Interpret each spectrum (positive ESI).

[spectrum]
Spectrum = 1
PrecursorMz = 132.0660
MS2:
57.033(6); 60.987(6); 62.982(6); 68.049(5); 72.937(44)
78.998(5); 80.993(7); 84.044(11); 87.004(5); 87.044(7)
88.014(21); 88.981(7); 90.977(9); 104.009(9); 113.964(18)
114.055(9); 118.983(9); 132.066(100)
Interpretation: Ion formula probably C5H10NO3+. A better scan would help confirm this. RT = 27.7 min

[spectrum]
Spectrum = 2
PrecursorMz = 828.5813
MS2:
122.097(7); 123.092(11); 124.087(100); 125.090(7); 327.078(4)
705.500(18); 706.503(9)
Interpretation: Low-mass fragments fit 123.092 C7H11N2+, 122.097 C8H12N+. No formula scored well. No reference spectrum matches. RT = 26.3 min

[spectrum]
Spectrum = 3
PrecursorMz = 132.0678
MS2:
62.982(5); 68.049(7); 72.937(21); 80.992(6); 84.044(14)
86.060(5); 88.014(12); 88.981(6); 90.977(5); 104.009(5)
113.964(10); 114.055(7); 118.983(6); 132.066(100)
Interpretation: Ion C5H10NO3+, likely [M+H]+ of C5H9NO3; structure open. RT = 28.0 min

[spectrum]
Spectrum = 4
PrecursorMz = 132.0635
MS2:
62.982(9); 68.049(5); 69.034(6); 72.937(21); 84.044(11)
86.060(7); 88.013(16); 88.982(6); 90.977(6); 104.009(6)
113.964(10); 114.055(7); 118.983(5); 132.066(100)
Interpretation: Ion C5H10NO3+, likely [M+H]+ of C5H9NO3; structure open. RT = 27.9 min

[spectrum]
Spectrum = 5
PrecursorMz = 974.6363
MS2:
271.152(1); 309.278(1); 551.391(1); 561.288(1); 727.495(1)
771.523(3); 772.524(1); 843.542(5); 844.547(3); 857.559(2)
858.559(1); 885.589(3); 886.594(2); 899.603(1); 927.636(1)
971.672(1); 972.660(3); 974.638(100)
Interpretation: Precursor loses C2H5NO2 to 899.603. No formula scored well. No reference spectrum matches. RT = 21.1 min

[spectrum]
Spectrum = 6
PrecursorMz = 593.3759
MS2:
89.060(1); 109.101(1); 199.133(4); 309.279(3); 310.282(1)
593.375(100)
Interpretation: Low-mass fragments fit 109.101 C8H13+, 89.060 C4H9O2+. No formula scored well. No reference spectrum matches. RT = 20.9 min

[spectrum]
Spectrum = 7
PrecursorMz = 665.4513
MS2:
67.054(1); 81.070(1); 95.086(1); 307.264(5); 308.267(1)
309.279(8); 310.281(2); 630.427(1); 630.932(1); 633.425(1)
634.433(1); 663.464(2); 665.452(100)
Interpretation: Precursor loses CH4O to 633.425. Low-mass fragments fit 95.086 C7H11+, 81.070 C6H9+, 67.054 C5H7+. No formula scored well. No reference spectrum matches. RT = 24.7 min

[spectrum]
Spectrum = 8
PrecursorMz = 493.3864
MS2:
269.136(5) <C12H22NaO5+>; 381.261(30) <C20H38NaO5+ (C8H16 lost)>; 382.265(6); 493.386(100) <C28H54NaO5+ (precursor)>
Interpretation: Ion C28H54NaO5+, likely [M+Na]+ of C28H54O5; structure open. RT = 22.8 min.
Structure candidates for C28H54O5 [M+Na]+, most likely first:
2-ethylhexyl 6-[6-(2-ethylhexoxy)-6-oxohexoxy]hexanoate, CCCCC(CC)COC(=O)CCCCCOCCCCCC(=O)OCC(CC)CCCC: 21%
CCCCC(CC)COC(=O)CC(OCC(CC)CCCC)C(=O)OCC(CC)CCCC (in silico): 3%
not listed: 76%

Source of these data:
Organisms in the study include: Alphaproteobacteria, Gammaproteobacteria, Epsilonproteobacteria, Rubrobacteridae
Instrument: maXis
Material: bacterial cells
Extract: acetone extract of biomass
Method: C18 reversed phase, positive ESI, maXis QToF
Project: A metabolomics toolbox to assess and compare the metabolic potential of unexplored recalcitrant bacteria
